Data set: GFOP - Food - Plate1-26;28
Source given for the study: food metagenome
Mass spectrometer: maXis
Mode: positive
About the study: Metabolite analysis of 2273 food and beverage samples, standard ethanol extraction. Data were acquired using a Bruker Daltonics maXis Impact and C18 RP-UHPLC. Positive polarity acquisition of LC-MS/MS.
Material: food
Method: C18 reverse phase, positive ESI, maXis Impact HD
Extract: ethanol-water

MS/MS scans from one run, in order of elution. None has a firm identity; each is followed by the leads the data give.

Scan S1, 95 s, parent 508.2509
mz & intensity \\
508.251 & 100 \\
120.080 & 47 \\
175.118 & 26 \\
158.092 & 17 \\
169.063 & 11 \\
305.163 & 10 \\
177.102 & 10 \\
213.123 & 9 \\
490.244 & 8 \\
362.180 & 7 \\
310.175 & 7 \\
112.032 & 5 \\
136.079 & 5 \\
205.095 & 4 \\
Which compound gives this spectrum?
By mass alone: 120.080 C8H10N+. Possible markers: 120.080 (phenylalanine immonium). No formula scored well. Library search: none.

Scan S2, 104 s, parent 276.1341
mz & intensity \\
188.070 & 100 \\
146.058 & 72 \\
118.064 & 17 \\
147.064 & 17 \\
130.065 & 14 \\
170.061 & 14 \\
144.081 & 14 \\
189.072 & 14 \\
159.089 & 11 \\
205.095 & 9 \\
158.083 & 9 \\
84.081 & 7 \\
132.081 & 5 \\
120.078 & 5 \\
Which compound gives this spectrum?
Likely Alanyl-tryptophan, CC(N)C(=O)NC(Cc1c[nH]c2ccccc12)C(=O)O or a close isomer (C14H17N3O3, [M+H]+). Class: Carboxylic acids and derivatives.
Assigned peaks: m/z 205.095 C11H13N2O2+ (loss of C3H5NO); m/z 188.070 C11H10NO2+ (loss of C3H8N2O); m/z 159.089 C10H11N2+ (loss of C4H7NO3); m/z 146.058 C9H8NO+ (loss of C5H10N2O2); m/z 144.081 C10H10N+ (loss of C4H8N2O3); m/z 130.065 C9H8N+ (loss of C5H10N2O3); m/z 120.078 C8H10N+ (loss of C6H8N2O3); m/z 118.064 C8H8N+ (loss of C6H10N2O3); m/z 84.081 C5H10N+ (loss of C9H8N2O3)
Structure candidates for C14H17N3O3 [M+H]+, most likely first: Alanyl-tryptophan, CC(N)C(=O)NC(Cc1c[nH]c2ccccc12)C(=O)O, p=0.71; other, p=0.29

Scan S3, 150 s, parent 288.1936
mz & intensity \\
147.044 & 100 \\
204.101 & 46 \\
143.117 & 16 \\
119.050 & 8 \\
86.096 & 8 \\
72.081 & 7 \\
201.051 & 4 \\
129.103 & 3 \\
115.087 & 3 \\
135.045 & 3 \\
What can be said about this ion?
Formula candidates: C18H26NO2+ (score 0.80, explains 61%). If right, neutral C18H25NO2, [M+H]+. Under C18H26NO2+: peaks explained: 204.101 C12H14NO2+, 147.044 C9H7O2+, 86.096 C5H12N+, 72.081 C4H10N+. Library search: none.

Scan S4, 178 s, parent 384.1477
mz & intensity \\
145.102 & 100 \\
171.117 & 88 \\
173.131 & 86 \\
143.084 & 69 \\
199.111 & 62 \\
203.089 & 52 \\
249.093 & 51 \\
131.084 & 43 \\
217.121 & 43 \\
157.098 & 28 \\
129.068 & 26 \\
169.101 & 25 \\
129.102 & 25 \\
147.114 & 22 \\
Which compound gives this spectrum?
C18H26NO6S+; most likely C18H25NO6S as [M+H]+. No structure assigned.
Assigned peaks: m/z 249.093 C14H17O2S+ (loss of C4H9NO4); m/z 217.121 C14H17O2+ (loss of C4H9NO4S); m/z 203.089 C9H15O5+ (loss of C9H11NOS); m/z 199.111 C14H15O+ (loss of C4H11NO5S); m/z 173.131 C13H17+; m/z 171.117 C13H15+; m/z 169.101 C13H13+; m/z 147.114 C11H15+; m/z 145.102 C8H17S+; m/z 143.084 C11H11+; m/z 131.084 C10H11+; m/z 129.068 C10H9+

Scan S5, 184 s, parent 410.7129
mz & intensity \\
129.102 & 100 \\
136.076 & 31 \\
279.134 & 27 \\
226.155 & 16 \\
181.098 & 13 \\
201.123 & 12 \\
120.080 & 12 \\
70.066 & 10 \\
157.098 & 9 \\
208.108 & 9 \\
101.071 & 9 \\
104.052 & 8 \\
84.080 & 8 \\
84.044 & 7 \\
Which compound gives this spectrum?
By mass alone: 120.080 C8H10N+, 101.071 C4H9N2O+, 84.080 C5H10N+, 84.044 C4H6NO+, 70.066 C4H8N+. No formula scored well. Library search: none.

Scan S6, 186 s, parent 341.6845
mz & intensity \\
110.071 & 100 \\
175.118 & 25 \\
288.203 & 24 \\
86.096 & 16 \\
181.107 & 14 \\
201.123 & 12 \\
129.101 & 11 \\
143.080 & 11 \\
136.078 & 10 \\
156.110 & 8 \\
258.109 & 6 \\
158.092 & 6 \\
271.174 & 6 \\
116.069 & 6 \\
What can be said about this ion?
By mass alone: 116.069 C5H10NO2+, 86.096 C5H12N+. Possible markers: 86.096 (leucine or isoleucine immonium). No formula scored well. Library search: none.

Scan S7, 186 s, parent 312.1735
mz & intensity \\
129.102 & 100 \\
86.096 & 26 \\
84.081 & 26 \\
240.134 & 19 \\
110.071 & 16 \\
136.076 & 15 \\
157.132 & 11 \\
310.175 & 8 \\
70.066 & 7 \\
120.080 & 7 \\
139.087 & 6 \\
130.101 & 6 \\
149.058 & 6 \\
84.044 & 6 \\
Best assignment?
By mass alone: 139.087 C7H11N2O+, 120.080 C8H10N+, 86.096 C5H12N+, 84.081 C5H10N+, 84.044 C4H6NO+, 70.066 C4H8N+. Possible markers: 86.096 (leucine or isoleucine immonium), 84.081 (lysine or pipecolate immonium). No formula scored well. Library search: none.

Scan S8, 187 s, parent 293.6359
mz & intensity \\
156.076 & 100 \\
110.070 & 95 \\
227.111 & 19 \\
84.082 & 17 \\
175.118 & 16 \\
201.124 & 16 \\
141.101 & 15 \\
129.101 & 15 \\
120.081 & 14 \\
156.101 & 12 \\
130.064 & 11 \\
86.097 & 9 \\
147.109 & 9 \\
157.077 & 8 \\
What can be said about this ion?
By mass alone: 86.097 C5H12N+. No formula scored well. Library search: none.

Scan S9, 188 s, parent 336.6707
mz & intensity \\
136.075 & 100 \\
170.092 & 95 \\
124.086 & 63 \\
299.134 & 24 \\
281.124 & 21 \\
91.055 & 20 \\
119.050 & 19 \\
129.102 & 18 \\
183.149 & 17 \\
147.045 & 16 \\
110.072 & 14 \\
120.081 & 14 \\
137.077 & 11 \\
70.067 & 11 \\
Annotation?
By mass alone: 129.102 C6H13N2O+, 120.081 C8H10N+. No formula scored well. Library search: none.

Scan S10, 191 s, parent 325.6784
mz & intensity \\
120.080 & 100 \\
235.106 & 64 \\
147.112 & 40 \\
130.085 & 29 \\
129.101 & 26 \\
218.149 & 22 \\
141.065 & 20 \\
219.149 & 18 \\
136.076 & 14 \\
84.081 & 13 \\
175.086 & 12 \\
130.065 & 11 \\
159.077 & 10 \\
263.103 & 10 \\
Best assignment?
By mass alone: 120.080 C8H10N+, 84.081 C5H10N+. Possible markers: 120.080 (phenylalanine immonium). No formula scored well. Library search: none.

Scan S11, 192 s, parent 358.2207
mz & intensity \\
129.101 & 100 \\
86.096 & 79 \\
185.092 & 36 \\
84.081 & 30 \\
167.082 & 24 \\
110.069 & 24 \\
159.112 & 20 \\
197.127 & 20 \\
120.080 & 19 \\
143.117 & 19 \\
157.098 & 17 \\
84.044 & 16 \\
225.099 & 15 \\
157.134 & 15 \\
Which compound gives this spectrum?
By mass alone: 86.096 C5H12N+, 84.081 C5H10N+, 84.044 C4H6NO+. Possible markers: 86.096 (leucine or isoleucine immonium), 84.081 (lysine or pipecolate immonium), 84.044 (glutamate or glutamine fragment). No formula scored well. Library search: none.

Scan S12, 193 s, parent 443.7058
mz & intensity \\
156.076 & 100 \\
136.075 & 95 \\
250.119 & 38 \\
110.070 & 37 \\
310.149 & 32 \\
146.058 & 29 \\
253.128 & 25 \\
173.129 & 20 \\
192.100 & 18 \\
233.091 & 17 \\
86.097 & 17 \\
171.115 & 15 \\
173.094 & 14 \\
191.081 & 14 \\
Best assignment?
By mass alone: 86.097 C5H12N+. Possible markers: 86.097 (leucine or isoleucine immonium). No formula scored well. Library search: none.

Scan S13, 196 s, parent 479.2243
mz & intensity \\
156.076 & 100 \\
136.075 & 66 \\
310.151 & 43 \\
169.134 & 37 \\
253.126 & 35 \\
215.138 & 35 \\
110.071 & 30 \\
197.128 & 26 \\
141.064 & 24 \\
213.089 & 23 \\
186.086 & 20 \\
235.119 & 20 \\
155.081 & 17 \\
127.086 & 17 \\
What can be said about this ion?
No formula scored well. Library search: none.

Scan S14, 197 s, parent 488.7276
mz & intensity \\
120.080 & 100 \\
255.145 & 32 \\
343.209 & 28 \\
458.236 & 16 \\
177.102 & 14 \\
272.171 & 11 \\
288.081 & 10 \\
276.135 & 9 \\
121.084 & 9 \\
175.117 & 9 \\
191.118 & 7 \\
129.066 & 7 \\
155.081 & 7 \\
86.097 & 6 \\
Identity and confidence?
By mass alone: 120.080 C8H10N+, 86.097 C5H12N+. Possible markers: 120.080 (phenylalanine immonium). No formula scored well. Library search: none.

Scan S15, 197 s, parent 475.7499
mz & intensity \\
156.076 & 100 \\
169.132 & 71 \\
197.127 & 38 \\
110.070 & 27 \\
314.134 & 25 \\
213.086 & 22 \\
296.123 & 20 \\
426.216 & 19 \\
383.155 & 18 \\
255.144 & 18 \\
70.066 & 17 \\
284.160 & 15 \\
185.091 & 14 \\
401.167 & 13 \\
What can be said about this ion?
No formula scored well. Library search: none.

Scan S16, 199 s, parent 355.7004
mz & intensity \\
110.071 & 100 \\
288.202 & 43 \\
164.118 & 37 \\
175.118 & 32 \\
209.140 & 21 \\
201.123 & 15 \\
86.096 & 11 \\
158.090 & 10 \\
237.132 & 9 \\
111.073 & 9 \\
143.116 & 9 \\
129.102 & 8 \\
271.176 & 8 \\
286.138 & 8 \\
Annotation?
By mass alone: 86.096 C5H12N+. No formula scored well. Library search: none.

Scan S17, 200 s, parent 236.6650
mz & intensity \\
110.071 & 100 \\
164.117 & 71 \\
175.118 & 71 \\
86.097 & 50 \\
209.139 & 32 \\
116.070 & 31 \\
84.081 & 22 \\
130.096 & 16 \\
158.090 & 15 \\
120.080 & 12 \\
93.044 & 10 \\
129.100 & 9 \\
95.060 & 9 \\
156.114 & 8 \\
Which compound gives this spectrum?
No formula scored well. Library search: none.

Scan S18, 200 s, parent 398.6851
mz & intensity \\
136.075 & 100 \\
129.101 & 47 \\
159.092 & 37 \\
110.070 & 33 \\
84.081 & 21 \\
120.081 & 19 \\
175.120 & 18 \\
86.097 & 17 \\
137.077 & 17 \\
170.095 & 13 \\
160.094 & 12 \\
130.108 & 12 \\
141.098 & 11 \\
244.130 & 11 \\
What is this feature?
By mass alone: 170.095 C12H12N+, 84.081 C5H10N+. Possible markers: 84.081 (lysine or pipecolate immonium). No formula scored well. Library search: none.

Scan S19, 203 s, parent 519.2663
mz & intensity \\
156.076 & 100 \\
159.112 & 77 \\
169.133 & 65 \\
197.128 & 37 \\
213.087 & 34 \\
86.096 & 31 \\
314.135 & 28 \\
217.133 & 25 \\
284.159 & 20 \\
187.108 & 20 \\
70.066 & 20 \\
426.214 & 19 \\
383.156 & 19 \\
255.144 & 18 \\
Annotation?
By mass alone: 86.096 C5H12N+, 70.066 C4H8N+. Possible markers: 86.096 (leucine or isoleucine immonium), 70.066 (proline immonium). No formula scored well. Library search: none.

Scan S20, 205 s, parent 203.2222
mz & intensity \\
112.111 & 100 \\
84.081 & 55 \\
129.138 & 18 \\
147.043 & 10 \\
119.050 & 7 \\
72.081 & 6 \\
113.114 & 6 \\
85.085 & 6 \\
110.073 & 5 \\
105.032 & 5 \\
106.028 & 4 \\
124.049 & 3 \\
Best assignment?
Ion formula C10H27N4+; adduct and structure open. Much of the strong signal is not assigned to this ion.

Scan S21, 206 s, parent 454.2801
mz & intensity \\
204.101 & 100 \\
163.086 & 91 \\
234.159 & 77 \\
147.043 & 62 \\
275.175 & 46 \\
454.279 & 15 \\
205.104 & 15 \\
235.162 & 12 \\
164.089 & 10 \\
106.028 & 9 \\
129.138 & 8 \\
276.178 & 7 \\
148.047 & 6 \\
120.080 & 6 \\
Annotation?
By mass alone: 129.138 C7H17N2+, 120.080 C8H10N+. No formula scored well. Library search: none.

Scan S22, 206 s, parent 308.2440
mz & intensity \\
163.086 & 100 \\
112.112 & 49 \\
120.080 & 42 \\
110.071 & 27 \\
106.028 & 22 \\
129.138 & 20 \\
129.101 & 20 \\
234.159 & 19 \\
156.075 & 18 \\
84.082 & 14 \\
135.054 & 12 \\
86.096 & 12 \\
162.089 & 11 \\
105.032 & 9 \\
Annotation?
By mass alone: 129.138 C7H17N2+, 86.096 C5H12N+, 84.082 C5H10N+. No formula scored well. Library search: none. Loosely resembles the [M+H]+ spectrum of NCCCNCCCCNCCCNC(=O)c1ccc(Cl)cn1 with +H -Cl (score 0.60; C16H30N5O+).

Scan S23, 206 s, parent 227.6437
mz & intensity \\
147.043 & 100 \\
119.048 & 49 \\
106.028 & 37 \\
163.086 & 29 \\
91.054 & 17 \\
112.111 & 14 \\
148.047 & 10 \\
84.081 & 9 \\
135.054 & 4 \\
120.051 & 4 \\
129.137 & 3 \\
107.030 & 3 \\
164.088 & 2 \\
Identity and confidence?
No formula scored well. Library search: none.

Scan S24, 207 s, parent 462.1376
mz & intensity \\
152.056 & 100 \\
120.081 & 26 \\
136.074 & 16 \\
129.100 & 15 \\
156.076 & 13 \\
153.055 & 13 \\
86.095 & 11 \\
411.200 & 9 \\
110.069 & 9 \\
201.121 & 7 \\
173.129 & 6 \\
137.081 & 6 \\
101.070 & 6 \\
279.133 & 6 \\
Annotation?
Best ion formula, uncertain: C22H24NO10+. This scan alone may not settle the call.

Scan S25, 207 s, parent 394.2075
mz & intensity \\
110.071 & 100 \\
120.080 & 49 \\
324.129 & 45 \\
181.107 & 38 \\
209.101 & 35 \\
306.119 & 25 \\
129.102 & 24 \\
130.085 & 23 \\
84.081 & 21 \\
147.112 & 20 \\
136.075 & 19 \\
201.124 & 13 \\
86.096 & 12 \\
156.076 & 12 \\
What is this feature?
By mass alone: 120.080 C8H10N+, 86.096 C5H12N+, 84.081 C5H10N+. Possible markers: 120.080 (phenylalanine immonium), 84.081 (lysine or pipecolate immonium). No formula scored well. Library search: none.

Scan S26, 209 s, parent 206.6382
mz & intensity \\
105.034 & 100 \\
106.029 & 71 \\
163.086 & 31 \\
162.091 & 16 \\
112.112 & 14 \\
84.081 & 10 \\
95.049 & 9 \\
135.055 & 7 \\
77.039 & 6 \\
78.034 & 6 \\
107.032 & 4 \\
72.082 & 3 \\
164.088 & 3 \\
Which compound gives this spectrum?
No formula scored well. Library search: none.

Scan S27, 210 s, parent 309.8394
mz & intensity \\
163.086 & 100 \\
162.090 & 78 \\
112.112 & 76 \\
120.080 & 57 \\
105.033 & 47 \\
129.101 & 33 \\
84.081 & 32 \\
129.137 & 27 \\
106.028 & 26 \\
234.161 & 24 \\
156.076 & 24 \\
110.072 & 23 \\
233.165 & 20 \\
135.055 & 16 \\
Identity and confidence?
By mass alone: 84.081 C5H10N+. Possible markers: 84.081 (lysine or pipecolate immonium). No formula scored well. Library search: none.

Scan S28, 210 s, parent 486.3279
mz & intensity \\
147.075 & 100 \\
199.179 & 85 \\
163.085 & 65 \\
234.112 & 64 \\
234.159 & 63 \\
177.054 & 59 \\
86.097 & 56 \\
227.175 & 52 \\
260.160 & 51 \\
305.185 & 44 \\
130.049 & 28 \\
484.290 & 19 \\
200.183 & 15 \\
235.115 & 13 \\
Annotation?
By mass alone: 130.049 C5H8NO3+, 86.097 C5H12N+. Possible markers: 86.097 (leucine or isoleucine immonium). Formula candidates: C28H44N3O4+ (score 0.09, explains 85%). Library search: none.

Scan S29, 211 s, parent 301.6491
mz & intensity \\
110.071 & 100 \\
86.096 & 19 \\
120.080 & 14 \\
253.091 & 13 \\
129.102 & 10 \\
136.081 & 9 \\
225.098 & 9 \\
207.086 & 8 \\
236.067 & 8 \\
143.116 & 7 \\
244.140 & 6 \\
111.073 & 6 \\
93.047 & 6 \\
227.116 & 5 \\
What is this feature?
By mass alone: 86.096 C5H12N+. Possible markers: 86.096 (leucine or isoleucine immonium). No formula scored well. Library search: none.
